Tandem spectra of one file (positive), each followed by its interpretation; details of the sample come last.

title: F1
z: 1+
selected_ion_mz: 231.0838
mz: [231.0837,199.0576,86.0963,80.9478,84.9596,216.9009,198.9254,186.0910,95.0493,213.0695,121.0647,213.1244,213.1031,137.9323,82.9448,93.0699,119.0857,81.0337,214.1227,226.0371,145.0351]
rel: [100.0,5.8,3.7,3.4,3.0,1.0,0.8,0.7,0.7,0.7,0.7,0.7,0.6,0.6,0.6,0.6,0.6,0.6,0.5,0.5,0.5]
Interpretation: By mass alone: 121.0647 C8H9O+, 119.0857 C9H11+, 95.0493 C6H7O+, 93.0699 C7H9+, 81.0337 C5H5O+. No formula scored well. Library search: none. RT 45 s.

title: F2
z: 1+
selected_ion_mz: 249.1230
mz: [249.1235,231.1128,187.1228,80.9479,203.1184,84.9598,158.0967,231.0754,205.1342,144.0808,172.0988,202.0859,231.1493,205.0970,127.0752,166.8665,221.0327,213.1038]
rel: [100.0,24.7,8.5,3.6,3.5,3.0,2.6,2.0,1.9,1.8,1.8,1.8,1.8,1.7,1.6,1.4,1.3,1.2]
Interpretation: By mass alone: 158.0967 C11H12N+, 144.0808 C10H10N+, 127.0752 C7H11O2+. No formula scored well. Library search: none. RT 47 s.

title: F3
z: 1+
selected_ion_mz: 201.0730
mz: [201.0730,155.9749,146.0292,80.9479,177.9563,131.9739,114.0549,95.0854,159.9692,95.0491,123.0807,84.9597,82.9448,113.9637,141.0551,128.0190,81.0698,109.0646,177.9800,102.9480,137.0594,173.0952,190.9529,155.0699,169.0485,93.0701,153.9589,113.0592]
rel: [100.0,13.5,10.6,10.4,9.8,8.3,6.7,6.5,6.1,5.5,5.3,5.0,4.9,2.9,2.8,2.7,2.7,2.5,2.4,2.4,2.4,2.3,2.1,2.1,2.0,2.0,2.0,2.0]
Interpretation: No formula scored well. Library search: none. RT 47 s.

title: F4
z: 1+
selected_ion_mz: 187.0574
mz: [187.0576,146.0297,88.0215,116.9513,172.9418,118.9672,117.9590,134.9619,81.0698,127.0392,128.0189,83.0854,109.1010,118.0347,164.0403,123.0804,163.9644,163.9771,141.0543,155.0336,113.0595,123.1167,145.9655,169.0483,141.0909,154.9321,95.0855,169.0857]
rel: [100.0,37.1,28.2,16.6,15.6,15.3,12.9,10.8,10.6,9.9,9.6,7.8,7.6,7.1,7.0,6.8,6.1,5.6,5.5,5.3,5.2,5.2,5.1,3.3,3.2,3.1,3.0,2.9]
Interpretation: No formula scored well. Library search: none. RT 47 s.

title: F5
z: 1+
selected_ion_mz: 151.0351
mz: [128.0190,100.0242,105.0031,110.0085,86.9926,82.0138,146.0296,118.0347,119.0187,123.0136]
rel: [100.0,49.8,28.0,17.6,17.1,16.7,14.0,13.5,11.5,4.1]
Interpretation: Probably not a sample metabolite as such: magnesium adduct ion, MgC5H7N2O2+. RT 48 s.

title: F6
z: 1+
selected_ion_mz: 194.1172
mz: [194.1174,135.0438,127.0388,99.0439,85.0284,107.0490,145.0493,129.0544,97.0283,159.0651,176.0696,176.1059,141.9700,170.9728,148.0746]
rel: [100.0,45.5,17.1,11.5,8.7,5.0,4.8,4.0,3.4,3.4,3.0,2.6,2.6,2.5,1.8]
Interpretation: By mass alone: 107.0490 C7H7O+, 99.0439 C5H7O2+, 97.0283 C5H5O2+, 85.0284 C4H5O2+. No formula scored well. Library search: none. RT 55 s.

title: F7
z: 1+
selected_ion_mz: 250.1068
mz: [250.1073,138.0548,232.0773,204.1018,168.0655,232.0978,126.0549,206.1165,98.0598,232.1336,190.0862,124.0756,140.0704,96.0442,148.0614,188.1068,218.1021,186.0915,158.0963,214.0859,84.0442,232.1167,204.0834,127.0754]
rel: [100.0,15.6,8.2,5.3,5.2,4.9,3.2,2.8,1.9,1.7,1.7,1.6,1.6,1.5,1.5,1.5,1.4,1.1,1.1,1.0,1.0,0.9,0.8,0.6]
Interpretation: By mass alone: 168.0655 C8H10NO3+, 158.0963 C11H12N+, 148.0614 C6H6N5+, 140.0704 C7H10NO2+, 138.0548 C7H8NO2+, 126.0549 C6H8NO2+, 124.0756 C7H10NO+, 98.0598 C5H8NO+, 96.0442 C5H6NO+, 84.0442 C4H6NO+. No formula scored well. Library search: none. RT 55 s.

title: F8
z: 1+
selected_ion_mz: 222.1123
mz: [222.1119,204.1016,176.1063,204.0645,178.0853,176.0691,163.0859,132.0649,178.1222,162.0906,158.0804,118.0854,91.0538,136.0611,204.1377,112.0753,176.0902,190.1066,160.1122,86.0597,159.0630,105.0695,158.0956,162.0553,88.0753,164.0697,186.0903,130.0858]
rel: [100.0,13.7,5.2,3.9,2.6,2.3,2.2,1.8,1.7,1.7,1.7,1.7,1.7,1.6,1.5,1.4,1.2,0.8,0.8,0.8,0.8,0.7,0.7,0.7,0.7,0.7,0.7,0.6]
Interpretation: By mass alone: 163.0859 C9H11N2O+, 160.1122 C11H14N+, 112.0753 C6H10NO+, 105.0695 C8H9+, 91.0538 C7H7+, 88.0753 C4H10NO+, 86.0597 C4H8NO+. No formula scored well. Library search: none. RT 55 s.

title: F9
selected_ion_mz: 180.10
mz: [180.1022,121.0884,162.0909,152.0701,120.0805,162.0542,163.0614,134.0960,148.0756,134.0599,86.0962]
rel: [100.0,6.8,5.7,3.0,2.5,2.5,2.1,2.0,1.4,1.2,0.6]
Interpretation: By mass alone: 152.0701 C8H10NO2+, 134.0960 C9H12N+, 120.0805 C8H10N+, 86.0962 C5H12N+. No formula scored well. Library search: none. RT 55 s.

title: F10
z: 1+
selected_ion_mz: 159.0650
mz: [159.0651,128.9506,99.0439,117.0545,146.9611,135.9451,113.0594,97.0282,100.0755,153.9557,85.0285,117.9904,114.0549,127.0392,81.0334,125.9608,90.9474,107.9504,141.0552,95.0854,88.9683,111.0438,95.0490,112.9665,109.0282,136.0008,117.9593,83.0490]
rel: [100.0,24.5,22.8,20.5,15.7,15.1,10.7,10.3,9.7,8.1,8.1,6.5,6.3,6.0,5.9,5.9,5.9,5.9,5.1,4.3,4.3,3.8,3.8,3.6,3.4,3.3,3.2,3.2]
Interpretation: By mass alone: 127.0392 C6H7O3+, 117.0545 C5H9O3+, 114.0549 C5H8NO2+, 113.0594 C6H9O2+, 111.0438 C6H7O2+, 99.0439 C5H7O2+, 97.0282 C5H5O2+, 95.0490 C6H7O+, 85.0285 C4H5O2+, 83.0490 C5H7O+, 81.0334 C5H5O+. No formula scored well. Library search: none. RT 56 s.

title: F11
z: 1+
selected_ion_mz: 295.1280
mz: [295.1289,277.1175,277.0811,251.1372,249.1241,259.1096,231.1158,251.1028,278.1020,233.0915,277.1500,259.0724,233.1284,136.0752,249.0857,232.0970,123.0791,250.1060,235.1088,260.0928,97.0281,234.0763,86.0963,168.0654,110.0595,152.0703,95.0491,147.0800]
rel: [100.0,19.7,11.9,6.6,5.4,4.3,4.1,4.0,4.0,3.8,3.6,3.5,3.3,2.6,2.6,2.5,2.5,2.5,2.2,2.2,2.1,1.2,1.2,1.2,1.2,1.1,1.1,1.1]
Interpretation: By mass alone: 168.0654 C8H10NO3+, 152.0703 C8H10NO2+, 147.0800 C10H11O+, 136.0752 C8H10NO+, 110.0595 C6H8NO+, 97.0281 C5H5O2+, 95.0491 C6H7O+, 86.0963 C5H12N+. No formula scored well. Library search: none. RT 56 s.

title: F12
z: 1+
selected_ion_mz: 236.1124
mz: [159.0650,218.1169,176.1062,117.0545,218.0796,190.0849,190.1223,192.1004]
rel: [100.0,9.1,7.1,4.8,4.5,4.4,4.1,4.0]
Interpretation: By mass alone: 159.0650 C7H11O4+. No formula scored well. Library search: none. RT 57 s.

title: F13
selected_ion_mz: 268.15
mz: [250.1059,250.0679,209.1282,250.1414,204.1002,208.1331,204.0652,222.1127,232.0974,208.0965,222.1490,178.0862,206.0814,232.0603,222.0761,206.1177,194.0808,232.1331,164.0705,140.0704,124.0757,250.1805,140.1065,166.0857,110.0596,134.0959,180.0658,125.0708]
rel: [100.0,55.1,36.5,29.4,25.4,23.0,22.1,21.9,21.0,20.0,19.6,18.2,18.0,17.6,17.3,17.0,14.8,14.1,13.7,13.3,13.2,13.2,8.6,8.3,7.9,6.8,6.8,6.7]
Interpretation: By mass alone: 140.1065 C8H14NO+. No formula scored well. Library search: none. RT 60 s.

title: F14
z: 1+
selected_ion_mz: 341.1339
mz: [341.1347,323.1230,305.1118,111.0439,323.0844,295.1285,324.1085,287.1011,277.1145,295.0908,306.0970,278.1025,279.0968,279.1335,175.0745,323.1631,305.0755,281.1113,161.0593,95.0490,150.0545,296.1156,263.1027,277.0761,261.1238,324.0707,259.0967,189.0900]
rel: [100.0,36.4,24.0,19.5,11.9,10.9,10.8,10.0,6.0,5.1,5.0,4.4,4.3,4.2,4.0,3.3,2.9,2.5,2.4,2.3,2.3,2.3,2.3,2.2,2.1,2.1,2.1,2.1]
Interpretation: By mass alone: 150.0545 C8H8NO2+, 111.0439 C6H7O2+, 95.0490 C6H7O+. No formula scored well. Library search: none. RT 60 s.

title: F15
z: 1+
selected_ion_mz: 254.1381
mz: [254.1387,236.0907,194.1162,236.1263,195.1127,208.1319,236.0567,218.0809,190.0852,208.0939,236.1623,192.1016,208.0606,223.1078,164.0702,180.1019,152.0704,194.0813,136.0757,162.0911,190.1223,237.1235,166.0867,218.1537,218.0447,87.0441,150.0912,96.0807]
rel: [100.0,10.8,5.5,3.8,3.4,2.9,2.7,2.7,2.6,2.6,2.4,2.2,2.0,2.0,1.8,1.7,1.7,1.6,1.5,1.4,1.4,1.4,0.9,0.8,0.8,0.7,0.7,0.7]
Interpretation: By mass alone: 152.0704 C8H10NO2+, 150.0912 C9H12NO+, 136.0757 C8H10NO+, 96.0807 C6H10N+, 87.0441 C4H7O2+. No formula scored well. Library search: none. RT 61 s.

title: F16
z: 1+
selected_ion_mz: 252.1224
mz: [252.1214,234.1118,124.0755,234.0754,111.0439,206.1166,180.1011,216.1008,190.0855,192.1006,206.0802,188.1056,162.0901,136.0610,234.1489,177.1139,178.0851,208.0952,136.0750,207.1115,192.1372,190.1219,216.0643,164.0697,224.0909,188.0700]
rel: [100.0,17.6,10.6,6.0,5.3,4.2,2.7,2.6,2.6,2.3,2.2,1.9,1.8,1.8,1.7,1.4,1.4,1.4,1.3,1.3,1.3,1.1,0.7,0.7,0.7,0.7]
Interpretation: By mass alone: 124.0755 C7H10NO+, 111.0439 C6H7O2+. No formula scored well. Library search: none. RT 61 s.

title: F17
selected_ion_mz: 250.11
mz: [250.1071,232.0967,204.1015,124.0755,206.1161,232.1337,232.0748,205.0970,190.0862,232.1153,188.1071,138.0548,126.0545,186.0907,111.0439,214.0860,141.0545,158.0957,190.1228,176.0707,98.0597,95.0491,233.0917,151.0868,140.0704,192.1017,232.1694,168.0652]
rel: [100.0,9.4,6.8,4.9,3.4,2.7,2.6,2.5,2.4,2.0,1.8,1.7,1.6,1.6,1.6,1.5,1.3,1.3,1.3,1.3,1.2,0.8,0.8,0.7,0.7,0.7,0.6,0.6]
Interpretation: Probably not a sample metabolite as such: calcium adduct ion, CaC10H18N4O+. RT 61 s.

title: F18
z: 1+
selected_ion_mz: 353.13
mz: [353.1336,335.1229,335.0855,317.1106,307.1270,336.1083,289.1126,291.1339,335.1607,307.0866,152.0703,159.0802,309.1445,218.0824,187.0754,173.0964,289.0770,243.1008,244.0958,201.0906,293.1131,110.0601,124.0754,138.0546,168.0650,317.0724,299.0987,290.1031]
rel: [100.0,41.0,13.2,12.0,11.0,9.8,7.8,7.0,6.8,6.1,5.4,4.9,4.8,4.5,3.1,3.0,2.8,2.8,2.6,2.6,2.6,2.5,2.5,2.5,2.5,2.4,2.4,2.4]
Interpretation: Probably not a sample metabolite as such: calcium adduct ion, CaC11H27N3O5S+. RT 63 s.

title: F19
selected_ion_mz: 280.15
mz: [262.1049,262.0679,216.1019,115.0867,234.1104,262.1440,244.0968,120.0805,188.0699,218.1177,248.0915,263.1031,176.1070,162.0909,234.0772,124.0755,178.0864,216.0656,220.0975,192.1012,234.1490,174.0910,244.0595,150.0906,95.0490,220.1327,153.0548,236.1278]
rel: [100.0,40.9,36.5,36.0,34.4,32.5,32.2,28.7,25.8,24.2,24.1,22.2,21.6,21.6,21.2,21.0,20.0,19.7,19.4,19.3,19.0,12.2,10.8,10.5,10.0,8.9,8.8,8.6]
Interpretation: By mass alone: 124.0755 C7H10NO+, 115.0867 C5H11N2O+, 95.0490 C6H7O+. No formula scored well. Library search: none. RT 65 s.
